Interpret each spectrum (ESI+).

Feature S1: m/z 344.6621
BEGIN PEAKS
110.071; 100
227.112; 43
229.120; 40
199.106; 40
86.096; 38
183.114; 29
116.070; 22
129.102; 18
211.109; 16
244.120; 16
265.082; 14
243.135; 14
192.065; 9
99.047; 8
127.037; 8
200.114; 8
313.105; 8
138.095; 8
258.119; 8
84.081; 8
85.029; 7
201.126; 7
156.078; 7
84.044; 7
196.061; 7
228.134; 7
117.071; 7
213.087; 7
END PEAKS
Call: Small ions: 116.070 C5H10NO2+, 110.071 C5H8N3+, 86.096 C5H12N+, 85.029 C4H5O2+, 84.081 C5H10N+, 84.044 C4H6NO+. Possible markers: 110.071 (histidine immonium), 86.096 (leucine or isoleucine immonium). Formula: undetermined. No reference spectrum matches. Elutes at 103 s.

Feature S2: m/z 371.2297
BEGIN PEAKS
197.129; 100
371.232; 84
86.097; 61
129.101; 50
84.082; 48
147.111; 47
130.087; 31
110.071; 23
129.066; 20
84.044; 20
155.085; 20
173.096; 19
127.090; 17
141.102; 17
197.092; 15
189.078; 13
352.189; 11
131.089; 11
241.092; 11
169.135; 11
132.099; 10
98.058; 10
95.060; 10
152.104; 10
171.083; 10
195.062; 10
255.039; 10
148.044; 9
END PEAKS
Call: Small ions: 155.085 C12H11+, 129.066 C5H9N2O2+, 110.071 C5H8N3+, 95.060 C5H7N2+, 84.082 C5H10N+, 84.044 C4H6NO+. Possible markers: 110.071 (histidine immonium), 84.082 (lysine or pipecolate immonium), 84.044 (glutamate or glutamine fragment). Formula: undetermined. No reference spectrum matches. Elutes at 94 s.

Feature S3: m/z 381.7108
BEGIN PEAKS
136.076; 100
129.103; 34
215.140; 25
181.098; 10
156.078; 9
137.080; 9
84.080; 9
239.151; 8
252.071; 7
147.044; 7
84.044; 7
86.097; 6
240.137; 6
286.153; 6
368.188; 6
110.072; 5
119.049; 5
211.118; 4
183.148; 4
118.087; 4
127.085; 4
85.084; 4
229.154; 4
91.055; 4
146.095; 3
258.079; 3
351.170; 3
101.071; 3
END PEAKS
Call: Small ions: 136.076 C8H10NO+, 129.103 C6H13N2O+, 86.097 C5H12N+, 84.080 C5H10N+, 84.044 C4H6NO+. Possible markers: 136.076 (tyrosine immonium). Formula: undetermined. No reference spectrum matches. Elutes at 102 s.

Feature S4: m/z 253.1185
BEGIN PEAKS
120.081; 100 = C8H10N+ loss of C4H7NO4
110.071; 89
166.088; 31
84.044; 23 = C4H6NO+ loss of C8H11NO3
86.097; 17 = C5H12N+ loss of C7H5NO4
167.090; 14
112.088; 12
111.077; 11
162.094; 10
227.114; 10
93.044; 9 = C5H5N2+ loss of C7H12O4
125.072; 9 = C6H9N2O+ loss of C6H8O3
138.069; 8
209.105; 8
178.134; 8
144.079; 7
149.062; 7
141.104; 7
195.115; 7
84.082; 7 = C5H10N+ loss of C7H7NO4
98.063; 7
122.070; 7
156.076; 7
138.128; 7 = C9H16N+ loss of C3HNO4
103.057; 6
185.108; 6
163.091; 5
188.134; 5
END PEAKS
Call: Likely formula C12H16N2O4 ([M+H]+, ion C12H17N2O4+). This scan alone may not settle the call. (p = 0.91). Elutes at 98 s.
Ranked candidates for C12H16N2O4 [M+H]+: 13% Ser-phe, NC(CO)C(=O)NC(Cc1ccccc1)C(=O)O | 9% H-Phe-Ser-OH, NC(Cc1ccccc1)C(=O)NC(CO)C(=O)O | 78% not listed

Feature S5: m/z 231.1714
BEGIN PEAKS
86.097; 100 = C5H12N+ loss of C6H11NO3
85.028; 51 = C4H5O2+ loss of C7H18N2O
84.081; 14 = C5H10N+ loss of C6H13NO3
118.089; 10
91.055; 6 = C7H7+ loss of C4H16N2O3
110.071; 6
173.077; 4
96.085; 4
129.100; 4
189.074; 3
155.058; 3
112.113; 3
130.085; 3
140.956; 3
153.117; 3
188.075; 3
83.060; 3
151.041; 3
188.096; 3
86.031; 3
127.126; 3
145.087; 3
121.087; 2
130.061; 2
178.916; 2
146.068; 2
186.928; 2
229.156; 2
END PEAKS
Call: [M+H]+ of C11H22N2O3; a weak lead is ValylIsoleucine, CCC(C)C(NC(=O)C(N)C(C)C)C(=O)O or something close to it. Likely class: Carboxylic acids and derivatives. (p = 0.58). Elutes at 92 s.

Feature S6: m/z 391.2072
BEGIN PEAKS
355.187; 100 = C17H27N2O6+ loss of 2 H2O
214.108; 41 = C10H16NO4+ loss of C7H15NO4
230.140; 30 = C11H20NO4+ loss of C6H11NO4
309.183; 25
232.120; 25
356.192; 23
196.098; 21
311.160; 19 = C15H23N2O5+ loss of C2H8O3
229.155; 16 = C11H21N2O3+ loss of C6H10O5
86.098; 15
357.201; 12
127.086; 11 = C6H11N2O+
181.130; 9
212.130; 9
120.083; 9
112.073; 8
244.164; 7
164.107; 7 = C10H14NO+
81.035; 7
108.045; 7 = C6H6NO+
84.080; 6 = C5H10N+
152.071; 6 = C8H10NO2+
391.212; 6 = C17H31N2O8+ precursor
196.135; 6
197.102; 6
140.073; 6
178.120; 6
337.177; 6 = C17H25N2O5+ loss of 3 H2O
END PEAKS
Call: Likely formula C17H30N2O8 ([M+H]+, ion C17H31N2O8+). (p = 0.76). Elutes at 104 s.

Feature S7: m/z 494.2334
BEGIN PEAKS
230.138; 100 = C11H20NO4+
410.188; 52
164.107; 50 = C10H14NO+
293.150; 46
194.120; 36
212.130; 29 = C14H16N2+•
221.132; 28 = C17H17+
215.140; 28 = C10H19N2O3+
333.148; 27
136.073; 24
440.208; 22
295.156; 21 = C19H21NO2+•
305.153; 21
327.122; 21
239.138; 21 = C12H19N2O3+
392.189; 20 = C12H30N3O11+ loss of C8H6
201.087; 19 = C8H13N2O4+
180.065; 19 = C9H10NO3+
422.197; 18
253.086; 18 = C16H13O3+
175.104; 18
86.096; 17 = C5H12N+
128.108; 16
294.158; 16 = C15H22N2O4+•
235.109; 16 = C12H15N2O3+
297.113; 16
84.047; 15
227.116; 15 = C14H15N2O+
END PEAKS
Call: Best ion formula, uncertain: C20H36N3O11+. This scan alone may not settle the call. (p = 0.71). Elutes at 97 s.

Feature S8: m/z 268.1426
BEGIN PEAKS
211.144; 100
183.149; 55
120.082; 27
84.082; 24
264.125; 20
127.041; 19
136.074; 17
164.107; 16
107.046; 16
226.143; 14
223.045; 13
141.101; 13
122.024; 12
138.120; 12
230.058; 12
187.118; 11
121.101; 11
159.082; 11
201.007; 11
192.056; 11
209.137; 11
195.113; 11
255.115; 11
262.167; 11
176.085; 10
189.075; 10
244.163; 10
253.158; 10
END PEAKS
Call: Small ions: 121.101 C9H13+, 84.082 C5H10N+. Possible markers: 84.082 (lysine or pipecolate immonium). Formula: undetermined. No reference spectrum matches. Elutes at 100 s.

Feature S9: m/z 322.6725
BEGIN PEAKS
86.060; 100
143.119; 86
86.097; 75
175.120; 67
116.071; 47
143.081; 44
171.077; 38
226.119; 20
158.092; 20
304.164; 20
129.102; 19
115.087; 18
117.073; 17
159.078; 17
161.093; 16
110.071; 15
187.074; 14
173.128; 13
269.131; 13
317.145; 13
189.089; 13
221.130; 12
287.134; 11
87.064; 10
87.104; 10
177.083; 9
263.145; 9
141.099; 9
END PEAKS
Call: Small ions: 116.071 C5H10NO2+, 115.087 C5H11N2O+, 110.071 C5H8N3+, 86.097 C5H12N+, 86.060 C4H8NO+. Possible markers: 86.097 (leucine or isoleucine immonium). Formula: undetermined. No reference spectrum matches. Elutes at 96 s.

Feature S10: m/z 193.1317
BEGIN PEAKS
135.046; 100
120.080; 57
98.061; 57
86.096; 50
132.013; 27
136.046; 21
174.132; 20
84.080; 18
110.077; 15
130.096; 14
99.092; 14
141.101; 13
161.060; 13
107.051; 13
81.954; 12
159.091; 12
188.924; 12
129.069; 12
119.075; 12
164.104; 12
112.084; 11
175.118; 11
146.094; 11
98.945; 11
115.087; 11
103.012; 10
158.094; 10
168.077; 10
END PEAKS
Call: Precursor loses H2O + NH3 to 158.094. Small ions: 120.080 C8H10N+, 115.087 C5H11N2O+, 99.092 C5H11N2+, 86.096 C5H12N+, 84.080 C5H10N+. Possible markers: 120.080 (phenylalanine immonium), 86.096 (leucine or isoleucine immonium), 84.080 (lysine or pipecolate immonium). Formula: undetermined. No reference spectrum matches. Elutes at 94 s.

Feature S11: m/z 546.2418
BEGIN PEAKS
332.144; 100 = C13H22N3O7+
185.091; 54
235.098; 43 = C14H11N4+
187.109; 33
157.097; 29 = C7H13N2O2+
155.082; 25 = C7H11N2O2+
244.127; 20
186.094; 16
464.760; 15
314.135; 15 = C13H20N3O6+
333.144; 15 = C17H21N2O5+
417.191; 13 = C21H27N3O6+•
302.168; 13 = C8H24N5O7+
245.077; 13 = C9H13N2O6+
171.080; 12 = C12H11O+
199.101; 12
133.065; 11 = C9H9O+
418.514; 11
410.418; 11
296.120; 10 = C8H18N5O7+
330.197; 10 = C10H28N5O7+
305.891; 10
263.108; 10
495.256; 10
110.075; 9
183.114; 9
391.098; 9 = C14H19N2O11+ loss of C8H17N3
299.158; 9
END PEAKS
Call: Best ion formula, uncertain: C22H36N5O11+. (p = 0.57). Elutes at 100 s.

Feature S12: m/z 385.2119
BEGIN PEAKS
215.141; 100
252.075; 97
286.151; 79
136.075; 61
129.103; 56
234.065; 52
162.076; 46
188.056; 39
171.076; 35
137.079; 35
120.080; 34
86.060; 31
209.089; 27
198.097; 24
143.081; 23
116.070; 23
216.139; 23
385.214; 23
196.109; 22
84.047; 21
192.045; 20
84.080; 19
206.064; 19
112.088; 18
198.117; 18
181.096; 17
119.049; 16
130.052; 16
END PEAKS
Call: Small ions: 171.076 C7H11N2O3+, 143.081 C6H11N2O2+, 116.070 C5H10NO2+, 86.060 C4H8NO+, 84.080 C5H10N+. Possible markers: 84.080 (lysine or pipecolate immonium). Formula: undetermined. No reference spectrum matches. Elutes at 103 s.

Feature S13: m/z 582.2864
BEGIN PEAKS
454.231; 100 = C20H32N5O7+ loss of C5H8N2O2
187.107; 43 = C8H15N2O3+
582.289; 33 = C25H40N7O9+ precursor
414.230; 21
455.233; 17
127.085; 17
216.128; 17
335.094; 16 = C9H15N6O8+
268.124; 16 = C7H18N5O6+
475.994; 16
171.077; 15 = C7H11N2O3+
425.128; 15
195.088; 15 = C8H11N4O2+
269.129; 15 = C16H17N2O2+
351.165; 15
547.135; 14
357.181; 14 = C20H25N2O4+
155.090; 13
424.658; 13
239.143; 13 = C17H19O+
346.109; 13 = C10H16N7O7+
559.051; 12
440.137; 12
396.194; 11
201.132; 11
211.111; 11
249.155; 11 = C9H21N4O4+
412.225; 11 = C23H30N3O4+ loss of C2H10N4O5
END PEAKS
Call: Best ion formula, uncertain: C25H40N7O9+. This scan alone may not settle the call. (p = 0.53). Elutes at 101 s.

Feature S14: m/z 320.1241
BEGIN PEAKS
159.091; 100 = C10H11N2+ loss of C5H7NO5
130.067; 41
144.081; 38 = C10H10N+ loss of C5H8N2O5
303.099; 27 = C15H15N2O5+ loss of NH3
86.096; 26 = C5H12N+
170.060; 23 = C11H8NO+ loss of C4H10N2O4
173.129; 21
104.053; 21
129.102; 18 = C6H13N2O+ loss of C9H5NO4
116.071; 14 = C5H10NO2+
110.071; 10 = C5H8N3+
201.124; 9
304.105; 9
175.092; 8
102.053; 8
257.113; 8
143.115; 8
84.044; 7 = C4H6NO+
141.065; 7 = C6H9N2O2+ loss of C9H9NO3
187.106; 7
120.083; 7
255.113; 7
85.080; 7
132.103; 7
261.096; 7
84.081; 7 = C5H10N+
160.097; 6
216.144; 6
END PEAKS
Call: Likely Tryptophyl-Aspartate, NC(Cc1c[nH]c2ccccc12)C(=O)NC(CC(=O)O)C(=O)O or a close isomer (C15H17N3O5, [M+H]+). Likely class: Carboxylic acids and derivatives. (p = 0.72). Elutes at 101 s.
Ranked candidates for C15H17N3O5 [M+H]+: 72% Tryptophyl-Aspartate, NC(Cc1c[nH]c2ccccc12)C(=O)NC(CC(=O)O)C(=O)O | 28% not listed

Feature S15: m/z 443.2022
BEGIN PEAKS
280.118; 100 = C14H18NO5+ loss of C6H13NO4
359.160; 46 = C19H23N2O5+ loss of CH8O4
150.092; 37 = C9H12NO+
357.145; 34 = C19H21N2O5+ loss of CH10O4
405.165; 33
216.124; 31 = C10H18NO4+
136.075; 30 = C8H10NO+
214.090; 27
116.070; 26 = C5H10NO2+
148.076; 19 = C9H10NO+
114.054; 18 = C5H8NO2+
281.120; 15
138.056; 14 = C7H8NO2+
360.164; 14
146.059; 12 = C9H8NO+
358.153; 12 = C19H22N2O5+•
406.170; 12
279.133; 11 = C14H19N2O4+ loss of C6H12O5
262.105; 10
107.048; 9 = C7H7O+
244.099; 9
389.170; 9 = C20H25N2O6+ loss of 3 H2O
151.094; 9
182.081; 9 = C9H12NO3+
198.114; 9
217.127; 8
180.102; 8 = C10H14NO2+
211.105; 8
END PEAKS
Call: Likely formula C20H30N2O9 ([M+H]+, ion C20H31N2O9+). (p = 0.71). Elutes at 93 s.
Ranked candidates for C20H30N2O9 [M+H]+: 6% CC(C)C(NC(=O)C(Cc1ccc(O)cc1)NCC(=O)C(O)C(O)C(O)CO)C(=O)O (in silico) | 5% CC(C)C(NC(=O)C(Cc1ccc(O)cc1)NCC1(O)OC(CO)C(O)C1O)C(=O)O (in silico) | 89% not listed

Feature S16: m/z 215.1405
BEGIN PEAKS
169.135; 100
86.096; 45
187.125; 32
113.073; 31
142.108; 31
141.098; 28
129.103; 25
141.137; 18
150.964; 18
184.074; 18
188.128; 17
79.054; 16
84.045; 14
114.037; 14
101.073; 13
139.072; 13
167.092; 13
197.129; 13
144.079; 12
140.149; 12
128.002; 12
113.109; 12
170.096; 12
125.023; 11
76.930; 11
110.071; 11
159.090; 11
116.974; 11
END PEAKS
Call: Best ion formula, uncertain: C10H19N2O3+. This scan alone may not settle the call. Elutes at 99 s.

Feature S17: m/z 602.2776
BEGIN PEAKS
171.075; 100 = C5H9N5O2+•
430.229; 89
256.167; 45
147.077; 35
431.233; 33
260.162; 27
86.061; 25 = C4H8NO+
156.076; 24 = C6H10N3O2+
285.161; 23 = C17H21N2O2+
284.159; 20
84.047; 19
188.106; 19 = C10H12N4+•
413.211; 18
86.097; 16 = C5H12N+
130.051; 16 = C5H8NO3+
412.216; 15
171.117; 14 = C13H15+
143.083; 14
317.184; 14
385.226; 13
343.128; 13 = C15H21NO8+•
398.208; 12 = C22H28N3O4+
417.118; 12
325.111; 12
399.448; 12
315.133; 11 = C17H19N2O4+
438.208; 11
456.209; 11 = C19H30N5O8+ loss of C5H10N2O3
END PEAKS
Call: Likely formula C24H39N7O11 ([M+H]+, ion C24H40N7O11+). Likely class: Carboxylic acids and derivatives. This scan alone may not settle the call. (p = 0.88). Elutes at 95 s.

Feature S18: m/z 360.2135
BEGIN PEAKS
86.096; 100 = C5H12N+
185.166; 47
148.061; 19 = C5H10NO4+
245.133; 16
244.131; 11
130.049; 9 = C5H8NO3+
84.080; 8 = C5H10N+
247.131; 8
261.145; 5 = C11H21N2O5+ loss of C5H9NO
87.100; 5
84.044; 4 = C4H6NO+
227.101; 4
102.054; 3
216.126; 3
228.108; 3
110.070; 3
129.106; 3
86.058; 3
143.118; 3
217.074; 3
120.086; 3
111.056; 2
218.093; 2
185.059; 2
189.088; 2
251.151; 2
186.171; 2
194.061; 2
END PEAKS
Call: [M+H]+ of C16H29N3O6; a weak lead is Leu-Val-Glu, CC(C)CC(N)C(=O)NC(C(=O)NC(CCC(=O)O)C(=O)O)C(C)C or something close to it. Likely class: Polypeptides. (p = 0.52). Elutes at 95 s.
Ranked candidates for C16H29N3O6 [M+H]+: 29% Leu-Val-Glu, CC(C)CC(N)C(=O)NC(C(=O)NC(CCC(=O)O)C(=O)O)C(C)C | 13% Ile-Val-Glu, CCC(C)C(N)C(=O)NC(C(=O)NC(CCC(=O)O)C(=O)O)C(C)C | 58% not listed

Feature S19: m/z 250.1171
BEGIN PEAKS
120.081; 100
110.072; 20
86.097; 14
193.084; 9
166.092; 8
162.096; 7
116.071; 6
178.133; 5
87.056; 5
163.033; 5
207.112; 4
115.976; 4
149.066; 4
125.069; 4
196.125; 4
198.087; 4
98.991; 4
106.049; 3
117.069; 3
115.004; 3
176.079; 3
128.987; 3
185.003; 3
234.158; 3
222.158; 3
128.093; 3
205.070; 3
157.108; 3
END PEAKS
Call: Small ions: 120.081 C8H10N+, 116.071 C5H10NO2+, 86.097 C5H12N+. Possible markers: 120.081 (phenylalanine immonium). Formula: undetermined. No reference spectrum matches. Elutes at 100 s.

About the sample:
Source: Prevotella denticola
Acquired on: maXis
Run details: strain: Prevotella denticola F0289, Oral Taxon 291; extract: methanol; medium: reinforced clostridial medium with bile salts; method: polar C18 reverse phase, positive ESI, maXis Q-ToF; time: 72 h anaerobic incubation; material: bacterial culture
Dataset: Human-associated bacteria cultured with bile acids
